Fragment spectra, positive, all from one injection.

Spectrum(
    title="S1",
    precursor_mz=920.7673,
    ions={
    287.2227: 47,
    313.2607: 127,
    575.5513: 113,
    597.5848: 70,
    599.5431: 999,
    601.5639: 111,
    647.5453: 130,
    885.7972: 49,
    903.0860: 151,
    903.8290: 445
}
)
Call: Ion formula probably C59H102NO6+. Retention 27.3 min.

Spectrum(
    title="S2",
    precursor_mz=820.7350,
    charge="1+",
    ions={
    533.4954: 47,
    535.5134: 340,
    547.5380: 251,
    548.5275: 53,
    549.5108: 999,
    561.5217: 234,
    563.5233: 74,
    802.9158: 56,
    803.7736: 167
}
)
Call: Ion formula probably C51H98NO6+. Retention 27.2 min.
Annotated peaks: 561.5217: C37H69O3+

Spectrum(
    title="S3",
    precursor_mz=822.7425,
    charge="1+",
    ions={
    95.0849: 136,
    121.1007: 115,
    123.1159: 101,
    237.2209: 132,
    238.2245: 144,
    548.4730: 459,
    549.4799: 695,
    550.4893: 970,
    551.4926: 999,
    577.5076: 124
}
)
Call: Ion formula probably C51H98NO6+. What was isolated is the M+2 isotope of that ion. Retention 27.5 min.

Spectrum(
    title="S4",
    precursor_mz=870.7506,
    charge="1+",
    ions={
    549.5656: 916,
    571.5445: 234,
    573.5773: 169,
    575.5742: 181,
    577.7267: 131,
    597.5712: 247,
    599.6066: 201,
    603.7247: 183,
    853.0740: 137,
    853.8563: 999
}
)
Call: Ion formula probably C55H100NO6+. Retention 27.4 min.

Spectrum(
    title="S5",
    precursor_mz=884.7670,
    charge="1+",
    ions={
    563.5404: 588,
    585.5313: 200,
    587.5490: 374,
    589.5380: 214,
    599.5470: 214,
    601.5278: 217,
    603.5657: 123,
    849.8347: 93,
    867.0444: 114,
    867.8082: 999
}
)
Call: Ion formula probably C56H102NO6+. Retention 27.5 min.

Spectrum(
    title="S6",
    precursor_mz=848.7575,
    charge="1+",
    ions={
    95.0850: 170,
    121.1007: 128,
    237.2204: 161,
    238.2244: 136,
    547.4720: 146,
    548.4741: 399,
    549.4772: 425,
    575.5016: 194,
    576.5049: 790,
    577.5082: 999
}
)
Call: Ion formula probably C53H100NO6+. What was isolated is the M+2 isotope of that ion. Retention 27.4 min.

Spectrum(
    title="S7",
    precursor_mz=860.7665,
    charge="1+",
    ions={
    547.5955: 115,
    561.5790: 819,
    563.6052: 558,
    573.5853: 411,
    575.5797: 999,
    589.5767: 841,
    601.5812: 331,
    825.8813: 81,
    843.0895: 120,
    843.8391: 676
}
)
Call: Ion formula probably C54H102NO6+. Retention 27.6 min.

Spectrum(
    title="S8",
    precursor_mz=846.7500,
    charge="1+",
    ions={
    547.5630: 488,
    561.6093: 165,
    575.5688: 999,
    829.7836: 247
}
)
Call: Ion formula probably C53H100NO6+. A better scan would help confirm this. Retention 27.3 min.

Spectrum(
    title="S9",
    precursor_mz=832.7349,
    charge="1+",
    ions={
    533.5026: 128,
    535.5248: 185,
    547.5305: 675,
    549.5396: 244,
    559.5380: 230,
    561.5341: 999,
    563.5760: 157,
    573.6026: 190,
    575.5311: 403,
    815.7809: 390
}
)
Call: Ion formula probably C52H98NO6+. Retention 27.3 min.

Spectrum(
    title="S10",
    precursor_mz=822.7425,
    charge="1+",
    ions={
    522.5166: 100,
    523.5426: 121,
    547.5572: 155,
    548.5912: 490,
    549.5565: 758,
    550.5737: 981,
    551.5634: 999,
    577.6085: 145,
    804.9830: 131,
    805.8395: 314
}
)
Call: Ion formula C51H98NO6+; adduct and structure open. What was isolated is the M+2 isotope of that ion. Retention 27.5 min.

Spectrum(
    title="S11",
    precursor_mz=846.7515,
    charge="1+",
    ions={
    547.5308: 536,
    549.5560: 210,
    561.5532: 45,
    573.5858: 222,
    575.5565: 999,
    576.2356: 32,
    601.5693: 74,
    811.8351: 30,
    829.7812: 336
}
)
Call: Ion formula probably C53H100NO6+. A better scan would help confirm this. Retention 27.5 min.

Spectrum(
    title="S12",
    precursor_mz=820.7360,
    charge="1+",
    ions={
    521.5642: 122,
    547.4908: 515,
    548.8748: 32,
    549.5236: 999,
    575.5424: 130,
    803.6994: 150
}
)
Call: Ion formula probably C51H98NO6+. Retention 27.5 min.
Annotated peaks: 521.5642: C36H73O+ | 547.4908: C32H67O6+ | 549.5236: C36H69O3+

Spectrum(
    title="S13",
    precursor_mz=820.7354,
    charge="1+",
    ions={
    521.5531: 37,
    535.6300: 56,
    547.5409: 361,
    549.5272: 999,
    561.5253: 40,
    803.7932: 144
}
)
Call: Ion formula probably C51H98NO6+. A better scan would help confirm this. Retention 27.4 min.

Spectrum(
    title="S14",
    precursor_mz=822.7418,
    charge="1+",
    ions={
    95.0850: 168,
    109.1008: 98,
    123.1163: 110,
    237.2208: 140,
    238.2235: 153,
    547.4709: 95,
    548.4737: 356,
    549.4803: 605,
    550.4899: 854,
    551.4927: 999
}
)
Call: Ion formula probably C51H98NO6+. What was isolated is the M+2 isotope of that ion. Retention 27.4 min.

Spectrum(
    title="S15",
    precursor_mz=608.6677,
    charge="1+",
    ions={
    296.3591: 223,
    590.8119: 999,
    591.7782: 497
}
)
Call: Ion formula probably C41H86NO+. A better scan would help confirm this. Retention 27.7 min.

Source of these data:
Source given for the study: soil microbial community
Instrument: LTQ Orbitrap Velos Pro
Sample metadata: time: 30 min after wet-up; method: LC-MS/MS positive mode, reversed-phase lipidomics; material: arid grassland soil; treatment: rewetting with water to 19% gravimetric water
Dataset: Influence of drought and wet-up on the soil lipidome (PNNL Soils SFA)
